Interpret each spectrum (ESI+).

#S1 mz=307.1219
70.0655 9 C4H8N+
84.0809 18 C5H10N+
86.0965 16 C5H12N+
122.0713 43 C6H8N3+ (C8H11NO2S lost)
136.0618 14
144.0478 38 C6H10NOS+ (C8H9N3O lost)
152.0571 17 C7H8N2O2+•
164.0819 100 C8H10N3O+ (C6H9NOS lost)
173.1285 11
244.1180 13
262.1286 8
272.1124 20
290.1228 12
307.1238 12 precursor
Annotation: Likely formula C14H19N4O2S ([M]+, ion C14H19N4O2S+). Eluted at 0.5 min.
Chance of each structure for C14H19N4O2S [M]+: CC(=O)Nc1nc(C)ncc1C[n+]1csc(CCO)c1C (in silico) (0.16) | CC(=O)OCCc1sc[n+](Cc2cnc(C)nc2N)c1C (0.08) | CC(=O)Nc1ccc(C[n+]2csc(CCO)c2C)c(N)n1 (0.05) | something else (0.71)

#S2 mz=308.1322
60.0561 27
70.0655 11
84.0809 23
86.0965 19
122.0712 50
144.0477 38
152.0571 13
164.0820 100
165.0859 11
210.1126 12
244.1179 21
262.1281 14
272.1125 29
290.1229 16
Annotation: Best ion formula, uncertain: C12H22NO8+. This scan alone may not settle the call. Eluted at 0.4 min.

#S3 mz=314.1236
70.0655 90 C4H8N+
72.0812 27 C4H10N+
84.0809 100 C5H10N+
86.0965 44 C5H12N+
116.0707 53 C5H10NO2+ (C9H10O5 lost)
130.0862 23 C6H12NO2+ (C8H8O5 lost)
152.0567 45
153.0408 21
238.0710 23 C11H12NO5+ (C3H8O2 lost)
250.1069 21 C13H16NO4+ (CH2O2 + H2O lost)
255.0976 22
280.0810 23 C13H14NO6+ (CH6O lost)
296.1121 38 C14H18NO6+ (H2O lost)
314.1211 42 precursor
Annotation: Best ion formula, uncertain: C14H20NO7+. Eluted at 0.5 min.

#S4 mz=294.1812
84.0809 100 C5H10N+
85.0842 5
86.0965 12 C5H12N+
101.1074 6 C5H13N2+ (C10H11NO3 lost)
120.0807 7 C8H10N+ (C7H14N2O3 lost)
129.1022 26 C6H13N2O+ (C9H11NO2 lost)
130.0864 6 C6H12NO2+ (C9H12N2O lost)
147.1128 9 C6H15N2O2+ (C9H9NO lost)
210.1125 9 C11H16NO3+ (C4H8N2 lost)
230.1387 17
258.1333 13
276.1438 30
277.1520 11
294.1809 19 precursor
Annotation: Tentatively Lysylphenylalanine, NCCCCC(N)C(=O)NC(Cc1ccccc1)C(=O)O or a related isomer (C15H23N3O3, [M+H]+). Eluted at 0.5 min.
Chance of each structure for C15H23N3O3 [M+H]+: Lysylphenylalanine, NCCCCC(N)C(=O)NC(Cc1ccccc1)C(=O)O (0.69) | phenylalanyllysine, NCCCCC(NC(=O)C(N)Cc1ccccc1)C(=O)O (0.03) | something else (0.28)

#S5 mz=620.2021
69.0339 16 C4H5O+
73.0286 22 C3H5O2+
85.0286 25 C4H5O2+
97.0284 100 C5H5O2+
99.0440 9 C5H7O2+
115.0389 54 C5H7O3+
133.0495 96 C5H9O4+
145.0497 23 C6H9O4+
171.0287 55 C7H7O5+
187.0599 19 C8H11O5+
189.0392 82 C7H9O6+
207.0501 9 C7H11O7+
247.0804 28 C10H15O7+
265.0917 56 C10H17O8+
Annotation: Likely formula C22H34O19 ([M+NH4]+, ion C22H38NO19+). Eluted at 0.5 min.
Chance of each structure for C22H34O19 [M+NH4]+: Ribocitrin, O=C(O)CCC(CC(=O)O)(OC1OC(CO)C(OC2OC(CO)C(O)C2OC2OC(CO)C(O)C2O)C1O)C(=O)O (0.43) | O=C(O)CCC(CC(=O)O)(OC1OC(CO)C(OC2OC(CO)C(O)C2O)C1OC1OC(CO)C(O)C1O)C(=O)O (0.11) | something else (0.46)

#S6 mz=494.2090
70.0654 42 C4H8N+
72.0810 57 C4H10N+
84.0808 48 C5H10N+
116.0705 30 C5H10NO2+
126.0552 13 C6H8NO2+
129.1024 33 C6H13N2O+
137.0457 14 C5H5N4O+
138.0548 15 C7H8NO2+
148.0605 32 C5H10NO4+
159.0280 29 C6H7O5+
199.1074 37 C9H15N2O3+
231.0794 24
279.0962 13
494.2132 100 precursor
Annotation: Best ion formula, uncertain: C18H32N5O11+. This ion alone may not settle the call. Eluted at 0.5 min.

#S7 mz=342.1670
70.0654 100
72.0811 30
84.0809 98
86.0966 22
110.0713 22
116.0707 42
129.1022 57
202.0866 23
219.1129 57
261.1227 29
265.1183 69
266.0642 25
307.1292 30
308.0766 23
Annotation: Likely metal adduct ion. Eluted at 0.4 min.

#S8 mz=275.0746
70.0654 15 C4H8N+
72.0810 28 C4H10N+
84.0809 19 C5H10N+ (C5H2N3NaO4 lost)
86.0965 37
138.0549 35 C7H8NO2+ (C3H4N3NaO2 lost)
143.1179 60
157.0497 12 C7H9O4+ (C3H3N4Na lost)
159.0278 100 C5H4N4NaO+ (C5H8O3 lost)
163.0390 24
181.0495 16
193.0494 14
211.0598 19 C9H8N4NaO+ (CH2O2 + H2O lost)
229.0703 19 C9H10N4NaO2+ (CH2O2 lost)
230.1389 12
Annotation: Likely formula C10H12N4O4 ([M+Na]+, ion C10H12N4NaO4+). This scan alone may not settle the call. Eluted at 0.5 min.
Chance of each structure for C10H12N4O4 [M+Na]+: Deoxyinosine, O=c1[nH]cnc2c1ncn2C1CC(O)C(CO)O1 (0.23) | something else (0.77)

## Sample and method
Organism or sample type: Mus musculus
Mass spectrometer: Q Exactive
Preparation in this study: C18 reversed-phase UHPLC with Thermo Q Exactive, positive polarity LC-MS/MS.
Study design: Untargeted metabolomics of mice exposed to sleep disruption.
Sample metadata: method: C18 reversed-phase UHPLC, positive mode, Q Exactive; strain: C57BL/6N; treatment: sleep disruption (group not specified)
Data set: ONR MouseStudy
Tags: Sleep disruption
